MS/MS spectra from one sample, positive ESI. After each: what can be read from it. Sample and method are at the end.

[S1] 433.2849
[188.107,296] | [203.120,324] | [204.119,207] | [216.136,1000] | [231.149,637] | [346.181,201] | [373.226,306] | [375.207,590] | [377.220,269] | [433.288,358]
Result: Likely formula C28H36N2O2 ([M+H]+, ion C28H37N2O2+). RT = 562 s

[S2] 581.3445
[145.086,1000] C7H13O3+ | [146.087,120] | [159.117,95] C12H15+ | [197.189,95] C13H25O+ | [229.051,95] C13H9O4+ | [339.287,897] C21H39O3+ | [340.293,212] | [409.328,113] | [448.362,102] | [579.341,146]
Result: Likely formula C28H53O10P ([M+H]+, ion C28H54O10P+). A better scan would help confirm this. Confidence 0.74. RT = 486 s

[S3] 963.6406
[216.064,78] C5H15NO6P+ | [310.311,93] C20H40NO+ | [341.305,363] C21H41O3+ | [342.307,102] | [464.316,181] | [465.316,93] | [482.325,1000] | [483.188,56] | [483.328,361] | [484.324,134]
Result: Tentative composition C46H97N2O14P2+. A better scan would help confirm this. Confidence 0.68. RT = 446 s

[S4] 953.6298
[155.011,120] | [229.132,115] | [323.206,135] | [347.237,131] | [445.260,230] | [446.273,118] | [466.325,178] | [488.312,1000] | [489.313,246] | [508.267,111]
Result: A weak lead: LPE O-18:1, C23H48NO6P, [2M+Na]+. Another ion of the same compound would help confirm this. Confidence 0.61. RT = 459 s

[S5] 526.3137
[86.104,83] | [95.086,123] C7H11+ | [155.014,100] | [173.160,59] | [267.265,72] | [293.707,60] | [339.289,175] C21H39O3+ | [341.304,1000] C21H41O3+ | [342.310,458] | [343.319,62] C21H43O3+
Result: Probably LPS 18:0, C24H48NO9P, as [M+H]+. Confidence 0.75. RT = 434 s

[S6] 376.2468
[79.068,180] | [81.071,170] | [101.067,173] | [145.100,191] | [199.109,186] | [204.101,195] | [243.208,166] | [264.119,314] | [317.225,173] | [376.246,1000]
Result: Tentative composition C22H34NO4+. Some main peaks are unassigned, so the spectrum may be mixed. RT = 479 s

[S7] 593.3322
[124.938,84] | [180.102,370] C10H14NO2+ | [301.155,1000] C17H21N2O3+ | [302.156,287] | [303.171,114] C17H23N2O3+ | [305.184,88] | [335.139,116] C20H19N2O3+ | [346.308,87] | [495.230,92] | [553.327,103] C32H45N2O6+
Result: Likely formula C33H44N4O6 ([M+H]+, ion C33H45N4O6+). Class: Tetrapyrroles and derivatives. Confidence 0.82. RT = 444 s.
Candidates for C33H44N4O6 [M+H]+, with the chance of each: Urobilinogen, CCC1=C(C)C(Cc2[nH]c(Cc3[nH]c(CC4NC(=O)C(C)=C4CC)c(C)c3CCC(=O)O)c(CCC(=O)O)c2C)NC1=O 0.46; CCC1=C(C)C(Cc2[nH]c(Cc3[nH]c(C=C4NC(=O)C(C)C4CC)c(C)c3CCC(O)O)c(CCC(=O)O)c2C)=NC1=O 0.05; CCC1=C(C)C(Cc2[nH]c(Cc3[nH]c(C=C4NC(O)C(C)C4CC)c(C)c3CCC(=O)O)c(CCC(=O)O)c2C)=NC1=O 0.04; none of these 0.45

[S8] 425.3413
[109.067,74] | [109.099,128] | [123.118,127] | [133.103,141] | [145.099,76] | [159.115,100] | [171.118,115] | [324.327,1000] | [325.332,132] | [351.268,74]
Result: Tentative composition C29H45O2+. Some main peaks are unassigned, so the spectrum may be mixed. RT = 448 s

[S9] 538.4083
[162.128,137] C11H16N+ | [163.109,165] | [181.121,146] | [190.124,159] C12H16NO+ | [191.108,285] | [208.128,131] | [218.120,188] | [236.126,1000] | [282.281,284] C18H36NO+ | [284.293,172]
Result: Tentative composition C31H56NO6+. Confidence 0.78. RT = 591 s.
Candidates for C31H55NO6 [M+H]+, with the chance of each: Malyngamide E, CCCCCCCC(C)CC(CC=CCCC(=O)NC(COC)C(O)C1=CC(C)C(O)C(C)(C)C1=O)OC 0.09; CCCCCCCC(C)CC(CC=CCCC(=O)NCC(O)(COC)C1=CC(C)C(O)C(C)(C)C1=O)OC 0.05; none of these 0.86

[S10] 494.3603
[98.986,137] | [125.000,106] C2H6O4P+ | [155.012,137] | [322.346,1000] C22H44N+ | [323.349,214] | [324.352,99] | [340.357,336] C22H46NO+ | [420.328,95] | [476.348,96] C25H51NO5P+ | [494.358,152] C25H53NO6P+ precursor
Result: A weak lead: LPE O-20:1, C25H52NO6P, [M+H]+. Confidence 0.65. RT = 502 s

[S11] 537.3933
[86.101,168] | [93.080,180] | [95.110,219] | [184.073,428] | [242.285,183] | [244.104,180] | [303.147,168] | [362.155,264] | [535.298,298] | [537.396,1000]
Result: Unassigned. RT = 438 s

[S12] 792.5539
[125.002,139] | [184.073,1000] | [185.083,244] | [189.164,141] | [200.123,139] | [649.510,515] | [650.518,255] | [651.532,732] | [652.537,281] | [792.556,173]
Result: Composition C45H79NO8P+; not identified further. RT = 570 s

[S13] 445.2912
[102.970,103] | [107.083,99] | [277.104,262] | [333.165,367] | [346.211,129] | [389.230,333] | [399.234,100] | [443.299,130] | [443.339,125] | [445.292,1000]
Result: Composition C25H42NaO5+; not identified further. Another ion of the same compound would help confirm this. RT = 545 s

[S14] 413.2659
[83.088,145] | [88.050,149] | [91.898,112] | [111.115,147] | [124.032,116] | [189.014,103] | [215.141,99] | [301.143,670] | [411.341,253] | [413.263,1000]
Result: Composition C24H38NaO4+; not identified further. RT = 592 s

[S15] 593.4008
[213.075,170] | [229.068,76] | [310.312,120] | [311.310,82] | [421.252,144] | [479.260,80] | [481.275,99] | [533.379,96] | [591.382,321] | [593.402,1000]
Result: Tentative composition C32H58NaO8+. A better scan would help confirm this. RT = 615 s

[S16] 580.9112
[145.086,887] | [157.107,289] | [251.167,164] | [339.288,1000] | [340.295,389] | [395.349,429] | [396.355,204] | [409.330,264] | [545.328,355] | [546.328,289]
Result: Small ions: 145.086 C7H13O3+. RT = 496 s

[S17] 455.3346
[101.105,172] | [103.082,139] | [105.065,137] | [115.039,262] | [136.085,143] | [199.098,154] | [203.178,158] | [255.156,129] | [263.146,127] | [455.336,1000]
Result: Small ions: 115.039 C5H7O3+. RT = 460 s

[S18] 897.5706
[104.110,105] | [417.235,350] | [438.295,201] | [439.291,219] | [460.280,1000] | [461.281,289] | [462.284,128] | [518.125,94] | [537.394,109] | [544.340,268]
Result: A weak lead: LPE O-16:1, C21H44NO6P, [2M+Na]+. Another ion of the same compound would help confirm this. Confidence 0.70. RT = 418 s

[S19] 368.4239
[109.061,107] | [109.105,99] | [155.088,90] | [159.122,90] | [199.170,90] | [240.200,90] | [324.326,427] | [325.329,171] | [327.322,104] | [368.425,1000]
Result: Tentative composition C25H54N+. RT = 581 s

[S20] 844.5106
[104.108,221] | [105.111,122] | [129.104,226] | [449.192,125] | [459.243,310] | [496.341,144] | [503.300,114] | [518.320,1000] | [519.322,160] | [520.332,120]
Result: Small ions: 104.108 C5H14NO+. Commonly read as 104.108 (choline), though other structures fit. RT = 413 s

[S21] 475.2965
[163.146,82] | [211.177,78] | [251.048,746] | [252.052,113] | [307.109,1000] C16H20O4P+ | [308.114,100] | [309.139,94] | [363.171,619] C20H28O4P+ | [364.176,107] | [427.280,88]
Result: Likely formula C28H43O4P ([M+H]+, ion C28H44O4P+). Class: Organic phosphoric acids and derivatives. Confidence 0.81. RT = 522 s.
Candidates for C28H43O4P [M+H]+, with the chance of each: CC(C)(C)CC(C)(C)c1ccc(OP(=O)(O)Oc2ccc(C(C)(C)CC(C)(C)C)cc2)cc1 0.37; bis(4-tert-butylphenyl) 2-ethylhexyl phosphate, CCCCC(CC)COP(=O)(Oc1ccc(C(C)(C)C)cc1)Oc1ccc(C(C)(C)C)cc1 0.08; bis(2,4-ditert-butylphenyl) hydrogen phosphate, CC(C)(C)c1ccc(OP(=O)(O)Oc2ccc(C(C)(C)C)cc2C(C)(C)C)c(C(C)(C)C)c1 0.08; none of these 0.47

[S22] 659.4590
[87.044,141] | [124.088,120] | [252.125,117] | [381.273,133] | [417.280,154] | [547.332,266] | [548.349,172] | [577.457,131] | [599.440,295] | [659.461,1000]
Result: Precursor loses C2H4O2 to 599.440. Small ions: 87.044 C4H7O2+. RT = 591 s

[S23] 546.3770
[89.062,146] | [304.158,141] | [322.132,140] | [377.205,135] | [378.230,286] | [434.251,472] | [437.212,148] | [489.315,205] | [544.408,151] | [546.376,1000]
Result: No confident match or formula. RT = 543 s

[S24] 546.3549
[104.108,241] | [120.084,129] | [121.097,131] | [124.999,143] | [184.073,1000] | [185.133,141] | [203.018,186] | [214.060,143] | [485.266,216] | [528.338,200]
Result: Probably LPC 20:3, C28H52NO7P, as [M+H]+. RT = 412 s

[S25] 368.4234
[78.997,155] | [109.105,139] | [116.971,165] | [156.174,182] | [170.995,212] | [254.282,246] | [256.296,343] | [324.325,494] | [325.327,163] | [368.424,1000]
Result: Likely formula C25H54N ([M]+, ion C25H54N+). Some main peaks are unassigned, so the spectrum may be mixed. RT = 498 s

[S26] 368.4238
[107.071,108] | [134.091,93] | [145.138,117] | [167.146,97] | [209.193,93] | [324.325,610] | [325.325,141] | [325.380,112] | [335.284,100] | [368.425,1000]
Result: Tentative composition C25H54N+. A better scan would help confirm this. RT = 617 s

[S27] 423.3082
[111.045,196] C6H7O2+ | [153.055,277] C8H9O3+ | [191.038,113] | [203.043,126] | [209.118,1000] C12H17O3+ | [210.121,147] | [217.125,113] | [237.114,222] C13H17O4+ | [309.070,118] | [421.229,157]
Result: Composition C25H43O5+; not identified further. A better scan would help confirm this. Confidence 0.91. RT = 545 s

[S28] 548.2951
[120.967,239] | [146.984,202] C4H4O4P+ | [195.005,192] | [207.999,455] C3H8NNaO6P+ | [341.304,691] C21H41O3+ | [342.309,250] | [443.251,271] | [461.263,1000] C21H43NaO7P+ | [462.267,294] | [548.300,281] C24H48NNaO9P+ precursor
Result: A weak lead: LPS 18:0, C24H48NO9P, [M+Na]+. Confidence 0.55. RT = 442 s

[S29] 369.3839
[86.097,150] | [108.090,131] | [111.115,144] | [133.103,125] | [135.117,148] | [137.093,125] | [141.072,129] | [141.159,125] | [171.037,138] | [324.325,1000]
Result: Tentative composition C23H49N2O+. Some main peaks are unassigned, so the spectrum may be mixed. RT = 476 s

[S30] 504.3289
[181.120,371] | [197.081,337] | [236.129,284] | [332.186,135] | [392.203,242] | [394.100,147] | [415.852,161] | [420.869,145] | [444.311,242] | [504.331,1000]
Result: Tentative composition C27H47NNaO6+. A better scan would help confirm this. RT = 526 s

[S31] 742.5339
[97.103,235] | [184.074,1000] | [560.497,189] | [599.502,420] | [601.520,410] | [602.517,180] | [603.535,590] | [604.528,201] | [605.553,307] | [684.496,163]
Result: Tentative composition C39H78NNaO8P+. Another ion of the same compound would help confirm this. Confidence 0.71. RT = 563 s

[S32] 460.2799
[131.095,112] | [176.994,448] | [179.000,120] | [195.002,217] C3H9NaO6P+ | [210.966,167] | [399.219,161] | [400.228,111] | [417.237,1000] C19H39NaO6P+ | [418.242,170] | [419.253,120]
Result: Probably LPE O-16:1, C21H44NO6P, as [M+Na]+. Confidence 0.75. RT = 418 s

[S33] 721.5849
[184.075,1000] C12H10NO+ | [359.252,127] | [361.301,113] | [383.220,205] | [384.225,247] | [580.527,124] C36H70NO4+ | [718.451,146] | [718.564,112] | [719.404,123] | [719.456,255]
Result: Tentative composition C39H82N2O7P+. Confidence 0.58. RT = 554 s

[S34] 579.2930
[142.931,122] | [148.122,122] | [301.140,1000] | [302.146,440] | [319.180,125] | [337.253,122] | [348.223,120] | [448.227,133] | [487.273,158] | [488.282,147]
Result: Tentative composition C32H44NaO8+. A better scan would help confirm this. RT = 451 s

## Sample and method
Organism or sample type: Mus musculus
Acquired on: maXis
Method: extraction methanol-water (1:1); C18 positive ESI
Sex: female
Extract: methanol-water (1:1)
Health: healthy
Genotype: specific pathogen free
Study: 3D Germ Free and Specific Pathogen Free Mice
